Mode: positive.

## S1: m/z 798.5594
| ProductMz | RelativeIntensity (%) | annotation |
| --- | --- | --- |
| 131.080 | 11.8 |  |
| 163.041 | 10.4 |  |
| 173.082 | 13.9 |  |
| 181.091 | 12.4 |  |
| 184.076 | 100.0 | C12H10NO+ |
| 185.080 | 10.6 |  |
| 211.147 | 11.0 |  |
| 216.928 | 9.9 |  |
| 232.107 | 9.5 |  |
| 233.181 | 12.4 |  |
| 249.260 | 11.2 |  |
| 304.068 | 10.4 |  |
| 310.255 | 9.7 |  |
| 321.247 | 9.3 |  |
| 339.352 | 9.5 |  |
| 341.299 | 10.4 |  |
| 359.011 | 10.8 |  |
| 369.791 | 10.6 |  |
| 378.237 | 13.5 |  |
| 381.303 | 11.2 | C26H39NO+• |
| 395.201 | 9.7 | C28H27O2+ |
| 407.242 | 9.5 | C23H35O6+ |
| 461.282 | 9.5 |  |
| 528.258 | 9.5 |  |
| 540.206 | 9.9 |  |
| 558.523 | 12.0 | C37H68NO2+ |
| 579.327 | 9.7 |  |
| 659.405 | 11.6 |  |
| 668.378 | 10.3 |  |
| 726.828 | 9.9 |  |
| 753.499 | 10.6 |  |
| 757.028 | 9.7 |  |
| 780.558 | 10.1 | C44H79NO8P+ (loss of H2O) |
| 781.561 | 12.8 | C44H80NO8P+• |
| 795.537 | 11.8 |  |
| 796.550 | 9.3 |  |
Result: Best ion formula, uncertain: C44H81NO9P+. This scan alone may not settle the call. tR 561 s.

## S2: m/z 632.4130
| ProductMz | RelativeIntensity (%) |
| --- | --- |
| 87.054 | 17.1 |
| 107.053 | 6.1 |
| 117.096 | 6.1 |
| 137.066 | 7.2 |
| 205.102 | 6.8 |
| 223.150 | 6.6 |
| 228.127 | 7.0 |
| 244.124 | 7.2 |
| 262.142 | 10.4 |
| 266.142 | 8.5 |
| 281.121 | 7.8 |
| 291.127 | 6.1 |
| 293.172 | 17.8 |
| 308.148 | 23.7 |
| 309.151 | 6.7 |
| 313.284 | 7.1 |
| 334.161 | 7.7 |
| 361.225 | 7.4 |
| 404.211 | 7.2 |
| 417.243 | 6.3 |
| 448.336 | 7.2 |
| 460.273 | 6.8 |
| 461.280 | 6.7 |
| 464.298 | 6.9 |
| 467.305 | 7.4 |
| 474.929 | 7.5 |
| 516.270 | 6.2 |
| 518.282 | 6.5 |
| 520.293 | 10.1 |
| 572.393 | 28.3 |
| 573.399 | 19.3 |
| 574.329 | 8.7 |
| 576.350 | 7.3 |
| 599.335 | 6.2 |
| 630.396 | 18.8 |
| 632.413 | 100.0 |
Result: Neutral losses: C4H8 to 576.350, C2H4O2 to 572.393. tR 573 s.

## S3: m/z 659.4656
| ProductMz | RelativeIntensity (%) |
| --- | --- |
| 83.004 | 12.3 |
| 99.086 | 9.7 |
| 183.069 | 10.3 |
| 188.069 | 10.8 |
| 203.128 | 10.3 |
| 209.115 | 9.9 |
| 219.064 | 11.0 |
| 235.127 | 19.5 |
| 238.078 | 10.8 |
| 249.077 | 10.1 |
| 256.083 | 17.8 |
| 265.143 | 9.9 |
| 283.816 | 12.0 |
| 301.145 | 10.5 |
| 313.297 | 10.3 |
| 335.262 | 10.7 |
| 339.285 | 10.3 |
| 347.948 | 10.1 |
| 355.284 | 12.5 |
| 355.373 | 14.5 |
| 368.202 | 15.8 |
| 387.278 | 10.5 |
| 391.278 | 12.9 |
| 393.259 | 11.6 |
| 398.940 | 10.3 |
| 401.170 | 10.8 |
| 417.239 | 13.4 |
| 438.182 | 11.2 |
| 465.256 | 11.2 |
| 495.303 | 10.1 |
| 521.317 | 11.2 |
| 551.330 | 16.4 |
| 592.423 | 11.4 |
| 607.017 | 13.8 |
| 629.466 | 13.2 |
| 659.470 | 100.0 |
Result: Best ion formula, uncertain: C34H68NaO10+. Another ion of the same compound would help confirm this. tR 578 s.

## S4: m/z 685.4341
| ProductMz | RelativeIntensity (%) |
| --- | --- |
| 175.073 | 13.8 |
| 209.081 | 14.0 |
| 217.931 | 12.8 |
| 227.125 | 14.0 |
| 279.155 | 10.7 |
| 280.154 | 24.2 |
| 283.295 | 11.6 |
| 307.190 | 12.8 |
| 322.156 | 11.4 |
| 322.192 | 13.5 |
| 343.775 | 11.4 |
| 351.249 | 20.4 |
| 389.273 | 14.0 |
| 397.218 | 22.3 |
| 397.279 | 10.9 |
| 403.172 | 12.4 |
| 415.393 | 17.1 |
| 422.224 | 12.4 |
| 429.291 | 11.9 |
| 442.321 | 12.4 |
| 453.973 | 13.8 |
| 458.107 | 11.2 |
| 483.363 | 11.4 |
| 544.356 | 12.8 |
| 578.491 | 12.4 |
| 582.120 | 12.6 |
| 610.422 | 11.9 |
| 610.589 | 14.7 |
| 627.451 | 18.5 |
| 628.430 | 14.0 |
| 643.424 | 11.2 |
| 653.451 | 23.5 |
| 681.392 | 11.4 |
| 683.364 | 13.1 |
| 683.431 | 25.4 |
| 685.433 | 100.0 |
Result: The ion is C42H63NaO4P+. Another ion of the same compound would help confirm this. tR 583 s.

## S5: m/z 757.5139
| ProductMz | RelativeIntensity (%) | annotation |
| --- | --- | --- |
| 115.085 | 12.0 |  |
| 117.095 | 32.2 |  |
| 159.143 | 10.8 |  |
| 184.076 | 100.0 | C12H10NO+ |
| 184.118 | 15.2 |  |
| 186.131 | 12.6 |  |
| 203.046 | 11.4 |  |
| 215.148 | 32.9 |  |
| 233.184 | 12.6 |  |
| 244.166 | 19.9 |  |
| 255.155 | 13.0 | C9H23N2O6+ |
| 273.189 | 13.6 |  |
| 281.154 | 11.4 | C19H21O2+ |
| 291.225 | 10.7 |  |
| 302.209 | 20.5 |  |
| 302.707 | 12.4 |  |
| 331.224 | 12.0 | C16H31N2O5+ |
| 331.250 | 12.0 |  |
| 366.193 | 14.0 | C19H28NO6+ |
| 387.240 | 13.0 |  |
| 389.265 | 16.2 | C19H37N2O6+ |
| 409.262 | 12.4 |  |
| 413.706 | 11.2 |  |
| 467.743 | 10.8 |  |
| 472.242 | 13.4 |  |
| 505.348 | 12.4 |  |
| 571.493 | 11.2 |  |
| 586.363 | 11.4 | C31H55O8P+• |
| 595.520 | 12.4 |  |
| 605.394 | 11.8 | C30H58N2O8P+ |
| 741.521 | 11.2 |  |
| 754.416 | 10.7 |  |
| 755.033 | 20.3 |  |
| 755.528 | 21.3 |  |
| 755.575 | 17.0 |  |
| 757.517 | 47.7 | precursor |
Result: Tentatively the lipid LPS 34:5 (C40H70NO9P, [M+NH4]+). tR 587 s.

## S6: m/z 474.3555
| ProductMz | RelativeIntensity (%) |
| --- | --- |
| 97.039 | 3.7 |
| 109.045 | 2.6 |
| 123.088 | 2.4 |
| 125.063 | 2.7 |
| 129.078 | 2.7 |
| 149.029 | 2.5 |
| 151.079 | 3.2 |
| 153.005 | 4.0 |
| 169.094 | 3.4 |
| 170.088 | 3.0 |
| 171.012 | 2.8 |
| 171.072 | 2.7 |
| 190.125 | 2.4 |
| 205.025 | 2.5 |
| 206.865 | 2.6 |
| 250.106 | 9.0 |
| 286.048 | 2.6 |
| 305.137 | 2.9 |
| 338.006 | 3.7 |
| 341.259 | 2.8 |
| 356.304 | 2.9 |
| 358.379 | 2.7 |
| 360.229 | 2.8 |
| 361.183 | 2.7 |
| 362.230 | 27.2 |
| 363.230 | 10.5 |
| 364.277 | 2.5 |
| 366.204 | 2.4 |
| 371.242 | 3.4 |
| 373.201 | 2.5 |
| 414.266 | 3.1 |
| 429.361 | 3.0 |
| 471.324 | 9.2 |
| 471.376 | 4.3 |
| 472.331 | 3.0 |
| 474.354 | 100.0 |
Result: Best ion formula, uncertain: C29H48NO4+. tR 592 s.

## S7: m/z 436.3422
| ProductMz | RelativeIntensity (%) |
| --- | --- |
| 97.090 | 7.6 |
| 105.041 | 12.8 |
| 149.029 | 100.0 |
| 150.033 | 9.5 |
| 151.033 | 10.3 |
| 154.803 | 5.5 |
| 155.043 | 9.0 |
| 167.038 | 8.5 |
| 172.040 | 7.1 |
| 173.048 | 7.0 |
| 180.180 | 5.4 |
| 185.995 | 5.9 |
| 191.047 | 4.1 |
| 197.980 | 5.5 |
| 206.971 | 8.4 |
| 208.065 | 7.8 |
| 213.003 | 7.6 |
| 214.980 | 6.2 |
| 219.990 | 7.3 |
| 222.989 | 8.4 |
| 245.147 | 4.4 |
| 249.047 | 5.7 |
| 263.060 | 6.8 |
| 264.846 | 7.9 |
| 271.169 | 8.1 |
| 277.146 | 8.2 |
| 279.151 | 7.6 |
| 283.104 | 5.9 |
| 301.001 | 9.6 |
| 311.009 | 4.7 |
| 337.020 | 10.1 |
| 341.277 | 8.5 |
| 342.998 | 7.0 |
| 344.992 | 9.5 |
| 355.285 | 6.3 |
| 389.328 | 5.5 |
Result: Best ion formula, uncertain: C26H46NO4+. Much of the strong signal is not assigned to this ion. tR 593 s.

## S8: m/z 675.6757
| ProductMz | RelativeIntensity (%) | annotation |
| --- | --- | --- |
| 85.111 | 6.7 |  |
| 95.091 | 6.7 |  |
| 111.093 | 7.2 |  |
| 111.120 | 8.1 |  |
| 112.115 | 9.4 |  |
| 118.092 | 7.4 |  |
| 124.128 | 6.7 |  |
| 128.114 | 6.9 |  |
| 135.124 | 12.0 |  |
| 139.123 | 6.8 | C8H15N2+ |
| 139.157 | 6.1 |  |
| 153.133 | 10.2 |  |
| 170.155 | 7.6 |  |
| 179.117 | 6.5 | C10H15N2O+ |
| 181.156 | 7.0 |  |
| 184.178 | 7.5 |  |
| 198.198 | 6.9 |  |
| 207.214 | 6.1 |  |
| 223.211 | 6.1 |  |
| 268.264 | 8.8 | C17H34NO+ |
| 286.233 | 6.6 |  |
| 296.295 | 6.5 | C19H38NO+ |
| 303.309 | 9.1 |  |
| 304.314 | 6.2 |  |
| 321.314 | 33.8 | C22H41O+ |
| 334.158 | 6.8 |  |
| 338.341 | 100.0 | C22H44NO+ |
| 338.403 | 11.7 |  |
| 339.347 | 26.4 |  |
| 340.357 | 8.4 | C22H46NO+ |
| 495.266 | 6.7 |  |
| 496.278 | 6.7 |  |
| 550.558 | 7.3 | C36H72NO2+ |
| 551.328 | 11.1 |  |
| 607.386 | 21.7 |  |
| 663.443 | 14.2 |  |
Result: Best ion formula, uncertain: C44H87N2O2+. tR 601 s.

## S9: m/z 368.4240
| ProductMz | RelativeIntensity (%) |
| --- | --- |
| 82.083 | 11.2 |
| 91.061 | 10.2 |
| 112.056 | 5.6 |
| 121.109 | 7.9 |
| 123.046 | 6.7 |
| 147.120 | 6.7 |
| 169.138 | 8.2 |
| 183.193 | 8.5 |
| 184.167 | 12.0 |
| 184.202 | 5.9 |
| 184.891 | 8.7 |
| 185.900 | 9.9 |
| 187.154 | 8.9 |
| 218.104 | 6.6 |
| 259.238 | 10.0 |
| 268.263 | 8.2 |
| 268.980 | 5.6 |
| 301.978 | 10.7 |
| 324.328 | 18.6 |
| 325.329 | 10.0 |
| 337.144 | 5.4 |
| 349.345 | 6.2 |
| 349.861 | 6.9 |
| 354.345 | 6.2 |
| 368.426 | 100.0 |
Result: Best ion formula, uncertain: C25H54N+. This scan alone may not settle the call. tR 603 s.

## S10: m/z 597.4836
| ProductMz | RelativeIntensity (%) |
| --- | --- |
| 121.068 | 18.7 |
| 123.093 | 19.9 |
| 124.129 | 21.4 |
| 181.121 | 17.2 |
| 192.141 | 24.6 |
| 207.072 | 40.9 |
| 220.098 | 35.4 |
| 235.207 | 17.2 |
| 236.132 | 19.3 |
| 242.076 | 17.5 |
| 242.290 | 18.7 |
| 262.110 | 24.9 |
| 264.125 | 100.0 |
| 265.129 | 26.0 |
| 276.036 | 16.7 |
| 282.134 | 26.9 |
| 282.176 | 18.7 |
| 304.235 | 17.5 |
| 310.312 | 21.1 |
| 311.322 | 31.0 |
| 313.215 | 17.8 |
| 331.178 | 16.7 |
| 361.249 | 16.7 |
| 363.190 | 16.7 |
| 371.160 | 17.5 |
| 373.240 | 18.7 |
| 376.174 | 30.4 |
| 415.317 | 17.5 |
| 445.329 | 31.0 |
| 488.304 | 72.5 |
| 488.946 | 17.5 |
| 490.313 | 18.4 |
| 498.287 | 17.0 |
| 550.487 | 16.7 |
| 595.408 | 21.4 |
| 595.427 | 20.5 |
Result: Best ion formula, uncertain: C34H65N2O6+. Another ion of the same compound would help confirm this. tR 629 s.

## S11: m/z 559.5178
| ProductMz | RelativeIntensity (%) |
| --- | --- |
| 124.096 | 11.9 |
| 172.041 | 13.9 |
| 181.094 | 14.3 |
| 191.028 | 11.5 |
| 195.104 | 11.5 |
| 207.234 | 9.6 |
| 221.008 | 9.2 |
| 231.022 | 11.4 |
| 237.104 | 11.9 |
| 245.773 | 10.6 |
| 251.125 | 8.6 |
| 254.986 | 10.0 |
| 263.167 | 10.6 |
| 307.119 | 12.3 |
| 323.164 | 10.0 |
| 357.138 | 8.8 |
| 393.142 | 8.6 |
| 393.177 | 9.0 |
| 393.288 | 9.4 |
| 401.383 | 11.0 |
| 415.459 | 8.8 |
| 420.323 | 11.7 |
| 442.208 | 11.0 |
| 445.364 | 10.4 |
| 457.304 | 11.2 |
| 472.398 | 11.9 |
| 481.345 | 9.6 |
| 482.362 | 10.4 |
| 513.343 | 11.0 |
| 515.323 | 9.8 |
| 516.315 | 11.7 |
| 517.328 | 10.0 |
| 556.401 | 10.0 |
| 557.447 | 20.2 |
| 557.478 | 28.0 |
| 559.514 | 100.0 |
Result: Best ion formula, uncertain: C34H68N2NaO2+. Another ion of the same compound would help confirm this. tR 641 s.

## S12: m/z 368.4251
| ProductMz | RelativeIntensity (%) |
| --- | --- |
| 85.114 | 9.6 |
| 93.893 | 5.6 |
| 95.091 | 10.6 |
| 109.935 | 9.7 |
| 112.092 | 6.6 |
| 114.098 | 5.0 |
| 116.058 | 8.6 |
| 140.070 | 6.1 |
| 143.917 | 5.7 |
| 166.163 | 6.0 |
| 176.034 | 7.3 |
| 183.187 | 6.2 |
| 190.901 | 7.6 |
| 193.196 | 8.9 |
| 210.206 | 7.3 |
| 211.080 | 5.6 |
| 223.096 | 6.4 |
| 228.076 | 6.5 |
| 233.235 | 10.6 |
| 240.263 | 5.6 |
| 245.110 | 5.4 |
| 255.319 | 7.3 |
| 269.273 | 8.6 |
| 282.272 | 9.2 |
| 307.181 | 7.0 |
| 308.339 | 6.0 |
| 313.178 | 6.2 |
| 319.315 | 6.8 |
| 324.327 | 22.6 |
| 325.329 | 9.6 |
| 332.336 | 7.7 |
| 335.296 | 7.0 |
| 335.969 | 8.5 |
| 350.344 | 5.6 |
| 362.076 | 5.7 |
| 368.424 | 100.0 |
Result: Best ion formula, uncertain: C25H54N+. This scan alone may not settle the call. tR 647 s.

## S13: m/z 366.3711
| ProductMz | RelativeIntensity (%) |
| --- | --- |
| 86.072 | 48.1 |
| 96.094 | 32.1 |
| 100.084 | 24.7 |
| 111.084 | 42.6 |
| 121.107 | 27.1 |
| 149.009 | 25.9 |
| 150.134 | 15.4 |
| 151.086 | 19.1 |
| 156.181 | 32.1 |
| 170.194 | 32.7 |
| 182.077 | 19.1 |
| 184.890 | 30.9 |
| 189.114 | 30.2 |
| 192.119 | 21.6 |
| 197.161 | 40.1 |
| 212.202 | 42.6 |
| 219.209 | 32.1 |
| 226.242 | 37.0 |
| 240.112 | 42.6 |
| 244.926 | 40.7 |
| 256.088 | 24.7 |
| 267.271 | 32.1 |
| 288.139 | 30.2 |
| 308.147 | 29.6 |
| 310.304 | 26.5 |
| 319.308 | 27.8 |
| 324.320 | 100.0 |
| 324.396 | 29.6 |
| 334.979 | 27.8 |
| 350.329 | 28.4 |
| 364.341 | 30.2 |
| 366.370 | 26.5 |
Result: Best ion formula, uncertain: C24H48NO+. This scan alone may not settle the call. Much of the strong signal is not assigned to this ion. tR 648 s.

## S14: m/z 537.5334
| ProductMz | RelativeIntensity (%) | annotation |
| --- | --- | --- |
| 81.080 | 2.9 |  |
| 87.051 | 3.0 |  |
| 89.089 | 2.9 |  |
| 92.898 | 3.6 |  |
| 102.994 | 3.0 |  |
| 119.090 | 3.3 |  |
| 148.023 | 2.9 |  |
| 149.111 | 3.3 |  |
| 200.035 | 3.0 |  |
| 208.886 | 3.8 |  |
| 254.254 | 3.9 |  |
| 256.273 | 2.9 |  |
| 280.255 | 2.8 |  |
| 280.858 | 3.0 |  |
| 281.298 | 18.6 |  |
| 281.865 | 3.4 |  |
| 282.078 | 2.8 |  |
| 282.199 | 3.3 |  |
| 282.280 | 100.0 | C18H36NO+ |
| 283.283 | 22.8 |  |
| 283.335 | 3.4 |  |
| 299.306 | 19.0 | C18H39N2O+ |
| 300.311 | 5.1 |  |
| 300.350 | 2.9 |  |
| 310.307 | 3.2 |  |
| 310.823 | 2.7 |  |
| 311.131 | 2.9 |  |
| 316.795 | 2.8 |  |
| 336.805 | 3.9 |  |
| 371.157 | 3.7 |  |
| 371.245 | 2.9 |  |
| 375.790 | 3.4 |  |
| 426.799 | 3.9 |  |
| 453.782 | 3.0 |  |
| 535.390 | 3.6 |  |
| 537.529 | 4.4 |  |
Result: Likely formula C34H68N2O2 ([M+H]+, ion C34H69N2O2+). This scan alone may not settle the call. tR 651 s.
Possible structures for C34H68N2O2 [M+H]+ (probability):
  N-[2-(hexadecanoylamino)ethyl]hexadecanamide, CCCCCCCCCCCCCCCC(=O)NCCNC(=O)CCCCCCCCCCCCCCC: 0.31
  2-hexyl-N-[2-(2-hexyldecanoylamino)ethyl]decanamide, CCCCCCCCC(CCCCCC)C(=O)NCCNC(=O)C(CCCCCC)CCCCCCCC: 0.04
  not listed: 0.65

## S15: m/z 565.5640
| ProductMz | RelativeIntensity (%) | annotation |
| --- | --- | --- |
| 96.051 | 6.8 |  |
| 120.993 | 7.7 |  |
| 121.105 | 8.1 |  |
| 132.993 | 7.5 |  |
| 160.125 | 8.0 |  |
| 163.003 | 7.5 |  |
| 193.088 | 7.4 |  |
| 208.892 | 5.8 |  |
| 214.895 | 6.4 |  |
| 227.134 | 6.1 |  |
| 228.028 | 7.5 |  |
| 281.299 | 17.9 |  |
| 282.280 | 100.0 | C18H36NO+ |
| 282.335 | 7.0 |  |
| 283.283 | 17.6 |  |
| 284.289 | 7.3 |  |
| 299.304 | 20.3 | C18H39N2O+ |
| 300.308 | 6.8 |  |
| 309.326 | 24.9 | C20H41N2+ |
| 310.310 | 61.7 | C20H40NO+ |
| 311.313 | 20.9 |  |
| 327.199 | 5.9 |  |
| 327.337 | 14.9 | C20H43N2O+ |
| 327.386 | 9.7 |  |
| 328.329 | 7.6 |  |
| 329.321 | 7.3 |  |
| 350.981 | 6.3 |  |
| 365.108 | 7.7 |  |
| 371.238 | 5.9 |  |
| 399.052 | 6.3 |  |
| 404.707 | 6.3 |  |
| 449.334 | 7.5 |  |
| 497.403 | 6.0 |  |
| 515.313 | 7.3 |  |
| 562.390 | 6.1 |  |
| 563.350 | 8.5 |  |
Result: [M+H]+ of C36H72N2O2; a weak lead is N-[2-(hexadecanoylamino)ethyl]octadecanamide, CCCCCCCCCCCCCCCCCC(=O)NCCNC(=O)CCCCCCCCCCCCCCC or something close to it. This scan alone may not settle the call. tR 654 s.
Possible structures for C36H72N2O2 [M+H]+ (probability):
  N-[2-(hexadecanoylamino)ethyl]octadecanamide, CCCCCCCCCCCCCCCCCC(=O)NCCNC(=O)CCCCCCCCCCCCCCC: 0.69
  not listed: 0.31

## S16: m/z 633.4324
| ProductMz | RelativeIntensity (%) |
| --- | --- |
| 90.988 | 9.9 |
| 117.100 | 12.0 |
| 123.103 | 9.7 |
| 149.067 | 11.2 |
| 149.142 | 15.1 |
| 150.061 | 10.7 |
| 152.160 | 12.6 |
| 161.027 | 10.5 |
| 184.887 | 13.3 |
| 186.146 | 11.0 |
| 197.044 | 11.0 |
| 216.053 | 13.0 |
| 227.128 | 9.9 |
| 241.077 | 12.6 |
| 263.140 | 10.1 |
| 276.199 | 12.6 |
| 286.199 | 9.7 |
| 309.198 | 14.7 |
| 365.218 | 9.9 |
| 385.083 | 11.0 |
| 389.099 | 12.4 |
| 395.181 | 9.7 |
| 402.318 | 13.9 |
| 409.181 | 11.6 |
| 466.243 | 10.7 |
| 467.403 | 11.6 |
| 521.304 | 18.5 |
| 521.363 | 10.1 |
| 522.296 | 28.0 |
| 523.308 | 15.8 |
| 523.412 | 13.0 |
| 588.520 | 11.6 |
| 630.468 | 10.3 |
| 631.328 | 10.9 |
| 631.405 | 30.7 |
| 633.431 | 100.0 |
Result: Best ion formula, uncertain: C35H62NaO8+. This scan alone may not settle the call. Much of the strong signal is not assigned to this ion. tR 658 s.

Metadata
Organism or sample type: Mus musculus
MS platform: maXis
Sex: female
Health: healthy
Extract: ethanol-water (9:1)
Method: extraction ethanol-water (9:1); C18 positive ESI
Genotype: specific pathogen free
Dataset: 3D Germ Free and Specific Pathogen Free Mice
Keywords: mouse
Repository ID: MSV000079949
